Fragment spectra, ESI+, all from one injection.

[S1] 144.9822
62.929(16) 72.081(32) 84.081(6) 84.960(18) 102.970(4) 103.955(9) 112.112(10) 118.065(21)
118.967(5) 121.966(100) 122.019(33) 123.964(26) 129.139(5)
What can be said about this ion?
Likely inorganic or metal-containing ion. A better scan would help confirm this. Observed at 1.1 min.

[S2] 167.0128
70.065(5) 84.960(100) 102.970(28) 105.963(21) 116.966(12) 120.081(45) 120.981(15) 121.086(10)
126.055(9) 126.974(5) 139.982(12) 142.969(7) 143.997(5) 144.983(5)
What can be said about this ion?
Likely inorganic or metal-containing ion. Observed at 1.2 min.

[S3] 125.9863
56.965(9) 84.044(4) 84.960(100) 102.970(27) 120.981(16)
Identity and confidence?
Probably not a sample metabolite as such: calcium adduct ion, CaC3H4NO2+. Observed at 1.2 min.

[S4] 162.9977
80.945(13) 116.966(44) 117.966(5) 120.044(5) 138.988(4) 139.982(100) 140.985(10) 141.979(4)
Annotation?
Likely inorganic or metal-containing ion. Observed at 1.2 min.

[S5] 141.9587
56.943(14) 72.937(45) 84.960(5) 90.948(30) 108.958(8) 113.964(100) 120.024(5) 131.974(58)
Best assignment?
Likely inorganic or metal-containing ion. Observed at 1.2 min.

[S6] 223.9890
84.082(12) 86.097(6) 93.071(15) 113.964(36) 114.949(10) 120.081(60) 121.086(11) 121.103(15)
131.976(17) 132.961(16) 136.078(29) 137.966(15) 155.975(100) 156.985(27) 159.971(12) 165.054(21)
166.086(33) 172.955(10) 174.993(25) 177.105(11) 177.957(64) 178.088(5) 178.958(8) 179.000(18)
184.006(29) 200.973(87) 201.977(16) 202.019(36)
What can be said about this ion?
Likely inorganic or metal-containing ion. Observed at 1.2 min.

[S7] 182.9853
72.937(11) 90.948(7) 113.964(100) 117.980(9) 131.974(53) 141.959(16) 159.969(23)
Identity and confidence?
Likely inorganic or metal-containing ion. Observed at 1.2 min.

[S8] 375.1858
70.065(60)(C4H8N+) 72.081(61)(C4H10N+) 74.061(12)(C3H8NO+) 84.045(31)(C4H6NO+) 84.082(9) 86.097(100)(C5H12N+) 102.056(44) 116.072(22)
120.067(24) 132.102(48)(C6H14NO2+) 136.077(14) 141.068(25) 143.118(51)(C7H15N2O+) 155.084(8) 159.078(38)(C9H9N3+•) 173.058(8)
179.035(18) 181.063(10) 187.059(8)(C8H11O5+) 187.074(31) 189.126(43) 216.100(9) 217.085(35)(C13H13O3+) 233.133(25)
244.096(12)(C14H14NO3+) 245.079(8) 261.125(12) 357.179(11)
What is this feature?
C15H27N4O7+; most likely C15H26N4O7 as [M+H]+. No structure assigned. Observed at 1.3 min.

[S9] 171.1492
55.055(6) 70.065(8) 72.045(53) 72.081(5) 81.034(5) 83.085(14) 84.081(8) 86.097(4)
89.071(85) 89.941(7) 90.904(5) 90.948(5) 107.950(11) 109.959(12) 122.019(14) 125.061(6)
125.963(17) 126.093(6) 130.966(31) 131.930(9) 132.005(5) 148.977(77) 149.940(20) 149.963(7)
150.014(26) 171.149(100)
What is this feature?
Tentatively 3-Cyclohexyl-1,1-dimethylurea, CN(C)C(=O)NC1CCCCC1 or a related isomer (C9H18N2O, [M+H]+). Observed at 1.3 min.

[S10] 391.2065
57.070(10)(C4H9+) 71.086(16)(C5H11+) 86.096(7)(C5H12N+) 116.071(14)(C5H10NO2+) 149.023(100)(C8H5O3+) 150.027(8) 164.107(9)(C10H14NO+) 167.034(11)(C8H7O4+)
212.128(6)(C11H18NO3+) 229.154(9)(C11H21N2O3+) 230.138(29)(C11H20NO4+) 307.164(32)(C16H23N2O4+ loss of CH8O4) 308.167(7) 309.180(8)(C16H25N2O4+ loss of CH6O4) 355.186(33)(C17H27N2O6+ loss of 2 H2O) 356.189(8)
373.197(8)(C17H29N2O7+ loss of H2O) 391.207(5)(C17H31N2O8+ (precursor))
Best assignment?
C17H31N2O8+; most likely C17H30N2O8 as [M+H]+. No structure assigned. A better scan would help confirm this. Observed at 1.3 min.

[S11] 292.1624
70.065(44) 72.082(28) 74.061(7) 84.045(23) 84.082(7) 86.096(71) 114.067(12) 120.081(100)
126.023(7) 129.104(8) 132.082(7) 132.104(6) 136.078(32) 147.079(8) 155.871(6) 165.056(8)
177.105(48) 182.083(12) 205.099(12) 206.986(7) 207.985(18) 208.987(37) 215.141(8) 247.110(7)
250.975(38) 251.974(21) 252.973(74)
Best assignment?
Tentative composition C13H23N3NaO3+. Another ion of the same compound would help confirm this. Observed at 1.3 min.

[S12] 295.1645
69.071(5)(C5H9+) 86.096(100)(C5H12N+) 87.101(5) 120.081(13)(C8H10N+) 122.073(4) 132.081(19)(C9H10N+) 136.076(5)(C8H10NO+) 164.093(6)
166.086(6)(C9H12NO2+) 178.086(9)(C10H12NO2+) 182.081(8)(C9H12NO3+) 250.107(20)(C13H16NO4+ loss of C2H7N)
What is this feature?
[M+H]+ of C15H22N2O4; probably H-Leu-Tyr-OH, CC(C)CC(N)C(=O)NC(Cc1ccc(O)cc1)C(=O)O or a near isomer. Observed at 1.3 min.
Chance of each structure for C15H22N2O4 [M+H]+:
  Ile-Tyr, CCC(C)C(N)C(=O)NC(Cc1ccc(O)cc1)C(=O)O, p=27%
  H-Leu-Tyr-OH, CC(C)CC(N)C(=O)NC(Cc1ccc(O)cc1)C(=O)O, p=11%
  not listed, p=62%

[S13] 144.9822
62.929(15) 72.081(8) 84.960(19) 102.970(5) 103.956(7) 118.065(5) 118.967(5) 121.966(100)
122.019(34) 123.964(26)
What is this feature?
Likely inorganic or metal-containing ion. Observed at 1.3 min.

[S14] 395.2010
70.066(4)(C4H8N+) 72.081(11)(C4H10N+) 74.060(9)(C3H8NO+) 85.029(7)(C4H5O2+) 86.096(48)(C5H12N+) 98.061(5)(C5H8NO+) 102.056(4) 116.071(14)(C5H10NO2+)
120.066(9)(C4H10NO3+) 120.082(29) 128.107(100)(C7H14NO+) 129.111(8) 132.102(10)(C6H14NO2+) 136.076(8)(C8H10NO+) 162.077(4) 187.147(5)(C14H19+)
211.148(6) 215.143(5)(C15H19O+) 229.159(6) 230.142(5) 233.149(22)(C10H21N2O4+) 249.123(8)(C13H17N2O3+) 257.149(12)(C12H21N2O4+) 275.160(54)(C12H23N2O5+)
276.167(9) 277.122(5) 311.158(13)(C15H23N2O5+ loss of CH8O4)
Identity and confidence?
Tentative composition C16H31N2O9+. Observed at 1.3 min.

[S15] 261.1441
70.065(87)(C4H8N+) 84.044(22)(C4H6NO+) 84.082(7)(C5H10N+) 86.096(100)(C5H12N+) 87.101(6) 130.050(10)(C5H8NO3+) 132.102(43)(C6H14NO2+) 144.081(13)(C10H10N+)
150.060(5) 159.092(16)(C10H11N2+) 170.062(7) 198.113(10)(C10H16NO3+ loss of CH5NO2) 203.085(5) 244.121(9) 245.092(19)
Which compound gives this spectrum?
Tentatively gamma-Glutamylleucine, CC(C)CC(NC(=O)CCC(N)C(=O)O)C(=O)O or a related isomer (C11H20N2O5, [M+H]+). Observed at 1.3 min.
Chance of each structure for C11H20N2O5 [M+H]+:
  gamma-Glutamylleucine, CC(C)CC(NC(=O)CCC(N)C(=O)O)C(=O)O, p=10%
  gamma-Glu-Ile, CCC(C)C(NC(=O)CCC(N)C(=O)O)C(=O)O, p=8%
  not listed, p=82%

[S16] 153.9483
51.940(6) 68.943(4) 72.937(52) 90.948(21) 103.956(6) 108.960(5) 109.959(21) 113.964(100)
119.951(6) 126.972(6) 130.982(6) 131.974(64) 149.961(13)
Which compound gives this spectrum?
Likely inorganic or metal-containing ion. Observed at 1.3 min.

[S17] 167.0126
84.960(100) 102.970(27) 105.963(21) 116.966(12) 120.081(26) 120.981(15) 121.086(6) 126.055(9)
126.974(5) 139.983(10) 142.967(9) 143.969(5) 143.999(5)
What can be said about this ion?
Likely inorganic or metal-containing ion. Observed at 1.3 min.

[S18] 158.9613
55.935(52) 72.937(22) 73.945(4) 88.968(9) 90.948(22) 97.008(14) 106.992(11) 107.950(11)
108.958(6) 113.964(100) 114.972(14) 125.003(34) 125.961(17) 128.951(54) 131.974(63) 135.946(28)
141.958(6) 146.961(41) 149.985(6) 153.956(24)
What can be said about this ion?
Likely inorganic or metal-containing ion. Observed at 1.4 min.

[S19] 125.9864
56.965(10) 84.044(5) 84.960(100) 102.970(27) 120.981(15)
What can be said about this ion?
Probably not a sample metabolite as such: calcium adduct ion, CaC3H4NO2+. Observed at 1.4 min.

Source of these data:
Source: Mus musculus
MS platform: Q-Exactive
Preparation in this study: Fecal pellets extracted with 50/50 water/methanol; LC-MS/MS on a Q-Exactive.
Dose: 8 weeks
Latitude and longitude as deposited: 32.84 N, 117.26 W
Time: collection 8
Treatment: room air control
Cage: 4
Genotype: LDLR knockout
Material: feces
Setting: On counter
Medium: high-fat diet
Extract: 50/50 water/methanol
Project: Mouse Fecal Metabolites
